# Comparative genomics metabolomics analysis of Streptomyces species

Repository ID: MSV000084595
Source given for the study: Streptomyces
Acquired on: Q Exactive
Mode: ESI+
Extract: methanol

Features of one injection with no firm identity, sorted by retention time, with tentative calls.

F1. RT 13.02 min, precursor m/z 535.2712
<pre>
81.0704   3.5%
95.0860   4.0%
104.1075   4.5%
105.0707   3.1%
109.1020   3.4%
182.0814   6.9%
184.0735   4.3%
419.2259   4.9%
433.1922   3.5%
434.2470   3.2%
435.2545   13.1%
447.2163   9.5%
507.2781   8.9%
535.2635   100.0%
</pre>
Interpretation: Mass differences fit CO to 507.2781. Fragments with one fitting formula: 104.1075 C5H14NO+, 95.0860 C7H11+, 81.0704 C6H9+. No formula scored well. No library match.

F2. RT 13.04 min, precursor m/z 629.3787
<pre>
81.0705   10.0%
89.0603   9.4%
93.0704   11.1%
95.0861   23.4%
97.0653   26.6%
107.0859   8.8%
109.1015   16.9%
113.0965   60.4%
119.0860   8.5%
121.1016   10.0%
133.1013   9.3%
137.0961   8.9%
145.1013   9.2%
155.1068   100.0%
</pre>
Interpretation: Fragments with one fitting formula: 155.1068 C9H15O2+, 145.1013 C11H13+, 137.0961 C9H13O+, 133.1013 C10H13+, 121.1016 C9H13+, 119.0860 C9H11+, 113.0965 C7H13O+, 109.1015 C8H13+, 107.0859 C8H11+, 97.0653 C6H9O+, 95.0861 C7H11+, 93.0704 C7H9+, 89.0603 C4H9O2+, 81.0705 C6H9+. Ranked ion formulas (unconfirmed): C35H53N2O8+ 0.10. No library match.

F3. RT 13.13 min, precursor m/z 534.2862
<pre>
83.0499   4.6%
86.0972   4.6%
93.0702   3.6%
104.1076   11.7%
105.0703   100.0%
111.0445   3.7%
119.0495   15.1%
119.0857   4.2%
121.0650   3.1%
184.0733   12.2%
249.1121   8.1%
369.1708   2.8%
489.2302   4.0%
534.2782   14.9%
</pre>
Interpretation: Fragments with one fitting formula: 105.0703 C8H9+, 104.1076 C5H14NO+. Ranked ion formulas (unconfirmed): C32H40NO6+ 0.12. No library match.

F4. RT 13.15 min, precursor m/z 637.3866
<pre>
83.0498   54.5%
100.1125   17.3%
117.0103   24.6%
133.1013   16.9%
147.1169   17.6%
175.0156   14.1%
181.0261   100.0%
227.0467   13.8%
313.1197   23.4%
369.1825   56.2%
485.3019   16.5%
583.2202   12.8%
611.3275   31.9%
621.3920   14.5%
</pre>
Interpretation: Tentative composition C40H54NaO5+. Another ion of the same compound would help confirm this.
Assigned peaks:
- m/z 369.1825 C24H26NaO2+
- m/z 227.0467 C15H8NaO+
- m/z 181.0261 C10H6NaO2+
- m/z 147.1169 C11H15+
- m/z 133.1013 C10H13+
- m/z 83.0498 C5H7O+

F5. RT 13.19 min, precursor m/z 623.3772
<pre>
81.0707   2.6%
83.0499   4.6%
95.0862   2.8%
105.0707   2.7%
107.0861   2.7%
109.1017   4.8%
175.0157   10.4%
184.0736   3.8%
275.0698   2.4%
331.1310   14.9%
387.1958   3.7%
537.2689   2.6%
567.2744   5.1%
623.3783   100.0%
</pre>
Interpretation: Likely formula C32H56O10 ([M+Na]+, ion C32H56NaO10+). A better scan would help confirm this.
Assigned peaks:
- m/z 623.3783 precursor
- m/z 537.2689 C26H42NaO10+ loss of C6H14
- m/z 184.0736 C9H12O4+•
- m/z 109.1017 C8H13+
- m/z 107.0861 C8H11+
- m/z 105.0707 C8H9+
- m/z 95.0862 C7H11+
- m/z 83.0499 C5H7O+
- m/z 81.0707 C6H9+

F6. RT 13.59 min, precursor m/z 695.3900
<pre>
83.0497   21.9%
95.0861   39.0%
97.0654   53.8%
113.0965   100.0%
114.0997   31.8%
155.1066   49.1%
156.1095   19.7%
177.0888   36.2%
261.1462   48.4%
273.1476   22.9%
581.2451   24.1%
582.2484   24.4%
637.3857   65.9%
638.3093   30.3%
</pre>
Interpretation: Fragments with one fitting formula: 155.1066 C9H15O2+, 113.0965 C7H13O+, 97.0654 C6H9O+, 95.0861 C7H11+, 83.0497 C5H7O+. No formula scored well. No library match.

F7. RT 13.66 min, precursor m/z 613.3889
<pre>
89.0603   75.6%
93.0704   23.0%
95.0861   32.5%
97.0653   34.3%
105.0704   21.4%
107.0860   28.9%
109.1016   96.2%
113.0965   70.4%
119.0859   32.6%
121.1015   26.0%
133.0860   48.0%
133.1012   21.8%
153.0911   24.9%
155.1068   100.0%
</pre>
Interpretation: Fragments with one fitting formula: 155.1068 C9H15O2+, 133.1012 C10H13+, 133.0860 C6H13O3+, 121.1015 C9H13+, 119.0859 C9H11+, 113.0965 C7H13O+, 109.1016 C8H13+, 107.0860 C8H11+, 105.0704 C8H9+, 97.0653 C6H9O+, 95.0861 C7H11+, 93.0704 C7H9+, 89.0603 C4H9O2+. No formula scored well. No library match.

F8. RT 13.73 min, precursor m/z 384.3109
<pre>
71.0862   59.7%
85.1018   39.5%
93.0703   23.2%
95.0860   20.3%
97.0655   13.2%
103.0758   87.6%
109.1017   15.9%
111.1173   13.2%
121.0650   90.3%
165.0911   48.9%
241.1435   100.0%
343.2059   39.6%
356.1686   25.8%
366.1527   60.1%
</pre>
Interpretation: Likely formula C22H38O4 ([M+NH4]+, ion C22H42NO4+). A better scan would help confirm this.
Chance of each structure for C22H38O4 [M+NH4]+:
- CCCCCCC(C)(C)c1ccc(OCCOCCOCCOC)cc1 (in silico) (12%)
- other (88%)
Assigned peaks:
- m/z 241.1435 C13H21O4+ loss of C9H21N
- m/z 165.0911 C10H13O2+
- m/z 121.0650 C8H9O+
- m/z 111.1173 C8H15+
- m/z 109.1017 C8H13+
- m/z 103.0758 C5H11O2+
- m/z 97.0655 C6H9O+
- m/z 95.0860 C7H11+
- m/z 93.0703 C7H9+
- m/z 85.1018 C6H13+
- m/z 71.0862 C5H11+

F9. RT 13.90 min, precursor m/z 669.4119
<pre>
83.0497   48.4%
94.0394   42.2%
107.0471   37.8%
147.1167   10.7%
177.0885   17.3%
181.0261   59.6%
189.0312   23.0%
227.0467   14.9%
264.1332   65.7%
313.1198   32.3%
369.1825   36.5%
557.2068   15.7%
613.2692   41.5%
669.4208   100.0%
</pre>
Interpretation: Fragments with one fitting formula: 83.0497 C5H7O+. No formula scored well. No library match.

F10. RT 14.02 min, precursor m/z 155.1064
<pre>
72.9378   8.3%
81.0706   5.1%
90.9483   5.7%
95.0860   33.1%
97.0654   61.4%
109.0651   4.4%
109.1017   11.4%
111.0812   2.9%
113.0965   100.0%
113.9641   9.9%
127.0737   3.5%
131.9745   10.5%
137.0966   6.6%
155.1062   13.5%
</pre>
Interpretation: Likely formula C9H14O2 ([M+H]+, ion C9H15O2+).
Chance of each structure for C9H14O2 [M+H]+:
- non-5-ene-2,4-dione, CCCC=CC(=O)CC(C)=O (24%)
- 4-methyloct-3-ene-2,7-dione, CC(=O)C=C(C)CCC(C)=O (10%)
- 3-ethylideneheptane-2,6-dione, CC=C(CCC(C)=O)C(C)=O (5%)
- non-3-ene-2,7-dione, CCC(=O)CCC=CC(C)=O (3%)
- other (58%)
Assigned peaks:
- m/z 155.1062 precursor
- m/z 137.0966 C9H13O+ loss of H2O
- m/z 113.0965 C7H13O+ loss of C2H2O
- m/z 109.1017 C8H13+ loss of CH2O2
- m/z 109.0651 C7H9O+ loss of C2H6O
- m/z 97.0654 C6H9O+ loss of C3H6O
- m/z 95.0860 C7H11+ loss of C2H4O2
- m/z 81.0706 C6H9+ loss of C3H6O2

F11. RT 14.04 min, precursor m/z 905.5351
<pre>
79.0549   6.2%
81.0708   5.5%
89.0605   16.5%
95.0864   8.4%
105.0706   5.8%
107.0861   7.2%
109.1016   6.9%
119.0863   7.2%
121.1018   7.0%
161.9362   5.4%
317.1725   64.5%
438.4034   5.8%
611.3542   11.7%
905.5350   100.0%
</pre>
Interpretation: Fragments with one fitting formula: 121.1018 C9H13+, 119.0863 C9H11+, 109.1016 C8H13+, 107.0861 C8H11+, 105.0706 C8H9+, 79.0549 C6H7+. No formula scored well. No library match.

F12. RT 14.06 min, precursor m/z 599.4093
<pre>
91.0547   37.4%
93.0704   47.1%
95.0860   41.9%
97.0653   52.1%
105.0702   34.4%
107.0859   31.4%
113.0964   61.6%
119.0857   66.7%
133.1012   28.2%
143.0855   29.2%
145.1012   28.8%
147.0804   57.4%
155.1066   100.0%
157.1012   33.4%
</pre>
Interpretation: Ion formula C40H55O4+; adduct and structure open. Likely class: Prenol lipids. A better scan would help confirm this.
Assigned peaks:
- m/z 157.1012 C12H13+
- m/z 155.1066 C9H15O2+
- m/z 147.0804 C10H11O+
- m/z 145.1012 C11H13+
- m/z 143.0855 C11H11+
- m/z 133.1012 C10H13+
- m/z 119.0857 C9H11+
- m/z 113.0964 C7H13O+
- m/z 107.0859 C8H11+
- m/z 105.0702 C8H9+
- m/z 97.0653 C6H9O+
- m/z 95.0860 C7H11+
- m/z 93.0704 C7H9+
- m/z 91.0547 C7H7+

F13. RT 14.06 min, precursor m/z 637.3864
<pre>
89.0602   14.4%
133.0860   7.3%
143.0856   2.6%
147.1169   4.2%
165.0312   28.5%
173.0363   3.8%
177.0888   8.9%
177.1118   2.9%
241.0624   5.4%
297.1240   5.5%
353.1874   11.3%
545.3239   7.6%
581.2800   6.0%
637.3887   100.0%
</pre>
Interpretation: Tentative composition C40H54NaO5+. Another ion of the same compound would help confirm this.
Assigned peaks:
- m/z 637.3887 precursor
- m/z 545.3239 C33H46NaO5+ loss of C7H8
- m/z 241.0624 C16H10NaO+
- m/z 177.0888 C9H14NaO2+
- m/z 165.0312 C10H6NaO+
- m/z 147.1169 C11H15+
- m/z 143.0856 C11H11+

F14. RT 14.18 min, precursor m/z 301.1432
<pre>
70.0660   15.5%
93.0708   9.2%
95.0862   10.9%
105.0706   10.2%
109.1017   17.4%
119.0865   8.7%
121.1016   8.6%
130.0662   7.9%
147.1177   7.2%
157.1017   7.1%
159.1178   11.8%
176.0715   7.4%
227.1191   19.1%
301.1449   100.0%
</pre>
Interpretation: Fragments with one fitting formula: 157.1017 C12H13+, 147.1177 C11H15+, 121.1016 C9H13+, 109.1017 C8H13+, 105.0706 C8H9+, 95.0862 C7H11+. No formula scored well. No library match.

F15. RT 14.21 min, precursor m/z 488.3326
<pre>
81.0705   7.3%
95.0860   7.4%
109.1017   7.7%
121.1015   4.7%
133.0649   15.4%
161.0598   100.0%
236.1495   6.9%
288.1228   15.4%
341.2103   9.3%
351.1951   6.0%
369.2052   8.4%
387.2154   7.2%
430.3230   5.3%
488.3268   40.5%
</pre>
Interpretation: Fragments with one fitting formula: 109.1017 C8H13+, 95.0860 C7H11+, 81.0705 C6H9+. No formula scored well. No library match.

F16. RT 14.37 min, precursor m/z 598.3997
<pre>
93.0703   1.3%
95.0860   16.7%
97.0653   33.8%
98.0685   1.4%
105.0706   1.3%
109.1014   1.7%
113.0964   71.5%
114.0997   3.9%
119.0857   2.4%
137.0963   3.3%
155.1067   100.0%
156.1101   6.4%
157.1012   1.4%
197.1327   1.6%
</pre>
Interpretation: Fragments with one fitting formula: 155.1067 C9H15O2+, 113.0964 C7H13O+, 97.0653 C6H9O+, 95.0860 C7H11+. No formula scored well. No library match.

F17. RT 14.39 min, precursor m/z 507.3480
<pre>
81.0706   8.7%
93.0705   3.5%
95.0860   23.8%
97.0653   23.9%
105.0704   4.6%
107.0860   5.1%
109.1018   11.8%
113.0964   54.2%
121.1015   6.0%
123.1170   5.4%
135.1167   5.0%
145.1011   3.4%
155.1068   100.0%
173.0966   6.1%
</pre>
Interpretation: Fragments with one fitting formula: 155.1068 C9H15O2+, 123.1170 C9H15+, 121.1015 C9H13+, 113.0964 C7H13O+, 109.1018 C8H13+, 107.0860 C8H11+, 97.0653 C6H9O+, 95.0860 C7H11+, 81.0706 C6H9+. Ranked ion formulas (unconfirmed): C33H47O4+ 0.34. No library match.

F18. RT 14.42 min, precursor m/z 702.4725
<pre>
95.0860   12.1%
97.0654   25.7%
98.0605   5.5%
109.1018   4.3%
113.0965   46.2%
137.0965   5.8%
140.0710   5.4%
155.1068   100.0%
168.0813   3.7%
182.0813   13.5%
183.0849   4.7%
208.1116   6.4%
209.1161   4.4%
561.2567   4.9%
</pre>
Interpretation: Ranked ion formulas (unconfirmed): C36H68N3O8S+ 0.54; C44H64NO6+ 0.46. Under C36H68N3O8S+: fragments: 208.1116 C7H18N3O2S+, 182.0813 C9H12NO3+, 155.1068 C9H15O2+, 140.0710 C7H10NO2+, 137.0965 C9H13O+, 113.0965 C7H13O+, 109.1018 C8H13+, 98.0605 C5H8NO+, 97.0654 C6H9O+, 95.0860 C7H11+. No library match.

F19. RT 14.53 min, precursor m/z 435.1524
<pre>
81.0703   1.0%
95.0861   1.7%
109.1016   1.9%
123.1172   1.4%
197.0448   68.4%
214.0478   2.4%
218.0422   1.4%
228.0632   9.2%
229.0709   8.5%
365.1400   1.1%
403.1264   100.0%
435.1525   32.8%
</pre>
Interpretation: Tentative composition C22H24N2NaO6+. Another ion of the same compound would help confirm this.
Assigned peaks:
- m/z 435.1525 precursor
- m/z 403.1264 C21H20N2NaO5+ loss of CH4O
- m/z 229.0709 C10H13O6+
- m/z 228.0632 C11H11NNaO3+
- m/z 197.0448 C9H9O5+

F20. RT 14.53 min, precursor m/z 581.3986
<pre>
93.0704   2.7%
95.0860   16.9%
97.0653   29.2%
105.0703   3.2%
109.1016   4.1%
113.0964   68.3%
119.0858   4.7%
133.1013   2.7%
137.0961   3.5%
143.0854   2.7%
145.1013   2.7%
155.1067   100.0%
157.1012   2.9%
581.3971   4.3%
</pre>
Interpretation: Tentative composition C40H53O3+. The call may need more than this one scan.
Assigned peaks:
- m/z 581.3971 precursor
- m/z 155.1067 C9H15O2+
- m/z 119.0858 C9H11+
- m/z 113.0964 C7H13O+
- m/z 109.1016 C8H13+
- m/z 97.0653 C6H9O+
- m/z 95.0860 C7H11+

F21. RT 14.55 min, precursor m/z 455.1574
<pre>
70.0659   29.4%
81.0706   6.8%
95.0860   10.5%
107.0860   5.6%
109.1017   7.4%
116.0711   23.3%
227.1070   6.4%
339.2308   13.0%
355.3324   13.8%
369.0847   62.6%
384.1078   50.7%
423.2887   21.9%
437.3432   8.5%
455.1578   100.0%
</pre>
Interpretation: Fragments with one fitting formula: 116.0711 C5H10NO2+, 109.1017 C8H13+, 107.0860 C8H11+, 95.0860 C7H11+. No formula scored well. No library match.

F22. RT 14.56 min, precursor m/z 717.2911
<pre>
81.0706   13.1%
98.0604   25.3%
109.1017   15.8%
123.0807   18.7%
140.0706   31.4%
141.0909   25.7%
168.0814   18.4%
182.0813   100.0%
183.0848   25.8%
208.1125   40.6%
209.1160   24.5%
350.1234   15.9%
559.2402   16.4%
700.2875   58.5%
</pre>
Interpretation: Fragments with one fitting formula: 141.0909 C8H13O2+, 140.0706 C7H10NO2+, 123.0807 C8H11O+, 109.1017 C8H13+, 98.0604 C5H8NO+, 81.0706 C6H9+. No formula scored well. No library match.

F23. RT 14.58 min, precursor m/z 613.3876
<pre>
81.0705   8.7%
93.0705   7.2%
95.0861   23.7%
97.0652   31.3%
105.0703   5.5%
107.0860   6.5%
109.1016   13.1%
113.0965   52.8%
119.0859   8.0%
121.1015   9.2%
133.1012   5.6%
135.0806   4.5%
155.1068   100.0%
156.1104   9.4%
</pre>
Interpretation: Fragments with one fitting formula: 155.1068 C9H15O2+, 133.1012 C10H13+, 121.1015 C9H13+, 119.0859 C9H11+, 113.0965 C7H13O+, 109.1016 C8H13+, 107.0860 C8H11+, 105.0703 C8H9+, 97.0652 C6H9O+, 95.0861 C7H11+, 93.0705 C7H9+, 81.0705 C6H9+. Ranked ion formulas (unconfirmed): C40H53O5+ 0.25. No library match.

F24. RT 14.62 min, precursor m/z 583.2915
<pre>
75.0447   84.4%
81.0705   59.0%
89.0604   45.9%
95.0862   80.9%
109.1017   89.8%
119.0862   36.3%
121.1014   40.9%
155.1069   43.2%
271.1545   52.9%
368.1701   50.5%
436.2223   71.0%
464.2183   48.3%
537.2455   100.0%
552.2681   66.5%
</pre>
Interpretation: Fragments with one fitting formula: 155.1069 C9H15O2+, 121.1014 C9H13+, 119.0862 C9H11+, 109.1017 C8H13+, 95.0862 C7H11+, 89.0604 C4H9O2+, 81.0705 C6H9+, 75.0447 C3H7O2+. No formula scored well. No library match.

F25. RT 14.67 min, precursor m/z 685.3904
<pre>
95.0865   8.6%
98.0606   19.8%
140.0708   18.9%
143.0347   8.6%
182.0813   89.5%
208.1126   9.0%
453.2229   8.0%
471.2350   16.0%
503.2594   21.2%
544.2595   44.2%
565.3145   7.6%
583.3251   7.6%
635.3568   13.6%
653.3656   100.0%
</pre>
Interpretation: Mass differences fit CH4O to 653.3656. Fragments with one fitting formula: 143.0347 C6H7O4+, 140.0708 C7H10NO2+, 98.0606 C5H8NO+. No formula scored well. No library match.

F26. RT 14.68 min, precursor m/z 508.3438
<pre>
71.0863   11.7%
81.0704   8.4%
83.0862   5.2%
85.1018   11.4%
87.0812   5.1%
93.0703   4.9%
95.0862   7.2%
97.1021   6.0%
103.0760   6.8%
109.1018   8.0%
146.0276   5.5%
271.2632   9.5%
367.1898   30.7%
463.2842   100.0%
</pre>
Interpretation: Fragments with one fitting formula: 109.1018 C8H13+, 103.0760 C5H11O2+, 95.0862 C7H11+, 85.1018 C6H13+, 83.0862 C6H11+, 81.0704 C6H9+. No formula scored well. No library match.

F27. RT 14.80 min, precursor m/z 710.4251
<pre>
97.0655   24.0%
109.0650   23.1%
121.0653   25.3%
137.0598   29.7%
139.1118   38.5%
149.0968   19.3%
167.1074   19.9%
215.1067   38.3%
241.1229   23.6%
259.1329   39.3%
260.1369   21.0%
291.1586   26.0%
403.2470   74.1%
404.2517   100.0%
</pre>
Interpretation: Fragments with one fitting formula: 167.1074 C10H15O2+, 149.0968 C10H13O+, 139.1118 C9H15O+, 121.0653 C8H9O+, 109.0650 C7H9O+, 97.0655 C6H9O+. No formula scored well. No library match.

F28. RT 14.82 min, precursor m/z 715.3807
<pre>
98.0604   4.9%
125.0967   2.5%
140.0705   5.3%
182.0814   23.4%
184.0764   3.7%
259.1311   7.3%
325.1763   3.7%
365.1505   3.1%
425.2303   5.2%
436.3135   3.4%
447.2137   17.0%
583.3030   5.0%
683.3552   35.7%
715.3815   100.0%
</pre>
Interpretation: Mass differences fit CH4O to 683.3552. Fragments with one fitting formula: 125.0967 C8H13O+, 98.0604 C5H8NO+. No formula scored well. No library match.

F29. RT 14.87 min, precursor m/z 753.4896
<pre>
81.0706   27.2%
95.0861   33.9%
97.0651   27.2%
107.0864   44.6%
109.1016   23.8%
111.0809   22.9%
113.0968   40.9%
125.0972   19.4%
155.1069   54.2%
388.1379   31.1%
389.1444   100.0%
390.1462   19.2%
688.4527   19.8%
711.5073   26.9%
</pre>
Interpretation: Fragments with one fitting formula: 155.1069 C9H15O2+, 113.0968 C7H13O+, 111.0809 C7H11O+, 109.1016 C8H13+, 97.0651 C6H9O+, 95.0861 C7H11+. No formula scored well. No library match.
